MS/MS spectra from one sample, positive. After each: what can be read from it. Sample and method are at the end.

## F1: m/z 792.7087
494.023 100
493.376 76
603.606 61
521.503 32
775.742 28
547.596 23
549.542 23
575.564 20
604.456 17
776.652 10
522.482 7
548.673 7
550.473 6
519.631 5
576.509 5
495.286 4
Tentative composition C49H94NO6+. Observed at 26.6 min.

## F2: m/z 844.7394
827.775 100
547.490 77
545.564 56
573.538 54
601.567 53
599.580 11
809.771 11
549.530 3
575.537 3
Tentative composition C53H98NO6+. Observed at 26.7 min.

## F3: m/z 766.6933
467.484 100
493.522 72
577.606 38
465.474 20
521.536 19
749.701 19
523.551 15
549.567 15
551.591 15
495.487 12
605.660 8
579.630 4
Tentative composition C47H92NO6+. Confidence 0.51. Observed at 26.8 min.
Assigned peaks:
- 467.484: C31H63O2+
- 605.660: C42H85O+

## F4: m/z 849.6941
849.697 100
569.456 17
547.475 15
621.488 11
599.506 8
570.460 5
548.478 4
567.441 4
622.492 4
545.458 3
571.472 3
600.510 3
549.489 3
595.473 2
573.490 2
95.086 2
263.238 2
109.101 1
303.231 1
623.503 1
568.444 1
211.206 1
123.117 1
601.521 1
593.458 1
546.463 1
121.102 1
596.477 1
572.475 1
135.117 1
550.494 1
Tentative composition C53H94NaO6+. Observed at 26.8 min.
Assigned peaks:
- 95.086: C7H11+
- 109.101: C8H13+
- 121.102: C9H13+
- 123.117: C9H15+
- 135.117: C10H15+
- 211.206: C14H27O+
- 263.238: C18H31O+
- 303.231: C18H32NaO2+
- 545.458: C35H61O4+
- 547.475: C35H63O4+
- 549.489: C35H65O4+
- 573.490: C37H65O4+
- 593.458: C37H62NaO4+
- 599.506: C39H67O4+
- 601.521: C39H69O4+
- 621.488: C39H66NaO4+
- 849.697: precursor

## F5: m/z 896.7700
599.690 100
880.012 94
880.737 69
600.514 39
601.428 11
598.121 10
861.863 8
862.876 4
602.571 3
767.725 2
The ion is C57H102NO6+. Observed at 26.8 min.

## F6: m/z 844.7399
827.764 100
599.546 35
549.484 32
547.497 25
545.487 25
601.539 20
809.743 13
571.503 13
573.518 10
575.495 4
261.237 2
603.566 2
The ion is C53H98NO6+. Much of the strong signal is not assigned to this ion. Observed at 26.9 min.

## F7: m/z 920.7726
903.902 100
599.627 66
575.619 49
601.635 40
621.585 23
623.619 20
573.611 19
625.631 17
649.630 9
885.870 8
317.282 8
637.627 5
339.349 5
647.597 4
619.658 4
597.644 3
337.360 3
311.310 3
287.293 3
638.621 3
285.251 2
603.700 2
Tentative composition C59H102NO6+. Observed at 26.9 min.

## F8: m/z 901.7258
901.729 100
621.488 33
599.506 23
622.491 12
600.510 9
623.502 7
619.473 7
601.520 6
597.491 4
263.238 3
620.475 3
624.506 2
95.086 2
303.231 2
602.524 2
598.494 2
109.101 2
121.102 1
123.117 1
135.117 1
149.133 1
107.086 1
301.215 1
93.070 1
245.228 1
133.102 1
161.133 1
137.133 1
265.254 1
Tentative composition C57H98NaO6+. Observed at 26.9 min.
Assigned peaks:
- 95.086: C7H11+
- 109.101: C8H13+
- 121.102: C9H13+
- 123.117: C9H15+
- 263.238: C18H31O+
- 303.231: C18H32NaO2+
- 597.491: C39H65O4+
- 599.506: C39H67O4+
- 623.502: C39H68NaO4+
- 901.729: precursor

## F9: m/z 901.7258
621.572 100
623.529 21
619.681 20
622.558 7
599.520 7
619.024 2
The ion is C57H98NaO6+. A better scan would help confirm this. Observed at 26.9 min.

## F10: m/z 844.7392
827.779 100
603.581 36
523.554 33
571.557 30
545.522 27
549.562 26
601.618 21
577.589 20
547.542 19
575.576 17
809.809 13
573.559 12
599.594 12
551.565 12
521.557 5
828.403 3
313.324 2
Tentative composition C53H98NO6+. Observed at 27.0 min.

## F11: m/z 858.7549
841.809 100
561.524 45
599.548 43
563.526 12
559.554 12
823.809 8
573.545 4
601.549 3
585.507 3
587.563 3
Tentative composition C54H100NO6+. A better scan would help confirm this. Observed at 27.1 min.

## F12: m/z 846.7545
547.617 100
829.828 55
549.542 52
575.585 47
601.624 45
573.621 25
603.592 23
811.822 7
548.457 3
The ion is C53H100NO6+. A better scan would help confirm this. Observed at 27.2 min.

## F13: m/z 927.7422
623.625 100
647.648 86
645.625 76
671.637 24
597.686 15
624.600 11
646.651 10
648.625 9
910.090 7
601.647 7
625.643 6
The ion is C59H100NaO6+. A better scan would help confirm this. Observed at 27.2 min.

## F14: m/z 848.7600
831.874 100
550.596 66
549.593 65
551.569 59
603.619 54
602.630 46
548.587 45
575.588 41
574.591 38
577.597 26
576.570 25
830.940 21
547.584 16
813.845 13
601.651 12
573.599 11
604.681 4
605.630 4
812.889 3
Tentative composition C53H100NO6+. What was isolated is the M+2 isotope of that ion. Observed at 27.2 min.

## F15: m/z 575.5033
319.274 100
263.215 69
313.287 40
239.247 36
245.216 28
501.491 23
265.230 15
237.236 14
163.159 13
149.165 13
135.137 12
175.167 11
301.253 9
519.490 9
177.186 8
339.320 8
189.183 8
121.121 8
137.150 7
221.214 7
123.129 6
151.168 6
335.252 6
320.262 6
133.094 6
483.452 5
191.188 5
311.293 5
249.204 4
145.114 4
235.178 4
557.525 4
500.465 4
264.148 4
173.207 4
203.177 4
Tentative composition C37H67O4+. A better scan would help confirm this. Observed at 27.3 min.

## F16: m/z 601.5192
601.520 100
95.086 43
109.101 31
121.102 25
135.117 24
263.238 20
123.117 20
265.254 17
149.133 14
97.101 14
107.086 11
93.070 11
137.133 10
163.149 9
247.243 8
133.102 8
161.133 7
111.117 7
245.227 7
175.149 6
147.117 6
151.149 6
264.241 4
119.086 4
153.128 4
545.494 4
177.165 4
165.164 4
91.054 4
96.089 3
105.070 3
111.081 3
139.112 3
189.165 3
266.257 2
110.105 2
Tentative composition C39H69O4+. Confidence 0.85. Observed at 27.3 min.
Assigned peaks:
- 91.054: C7H7+
- 93.070: C7H9+
- 95.086: C7H11+
- 97.101: C7H13+
- 105.070: C8H9+
- 107.086: C8H11+
- 109.101: C8H13+
- 111.081: C7H11O+
- 111.117: C8H15+
- 119.086: C9H11+
- 121.102: C9H13+
- 123.117: C9H15+
- 133.102: C10H13+
- 135.117: C10H15+
- 137.133: C10H17+
- 139.112: C9H15O+
- 147.117: C11H15+
- 149.133: C11H17+
- 151.149: C11H19+
- 153.128: C10H17O+
- 161.133: C12H17+
- 163.149: C12H19+
- 165.164: C12H21+
- 175.149: C13H19+
- 177.165: C13H21+
- 189.165: C14H21+
- 245.227: C18H29+
- 247.243: C18H31+
- 263.238: C18H31O+
- 265.254: C18H33O+
- 545.494: C36H65O3+ (C3H4O lost)
- 601.520: precursor

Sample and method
Species: Homo sapiens
Acquired on: LTQ Velos ETD
Method: LC-MS/MS lipidomics, positive mode
Material: blood plasma
Study: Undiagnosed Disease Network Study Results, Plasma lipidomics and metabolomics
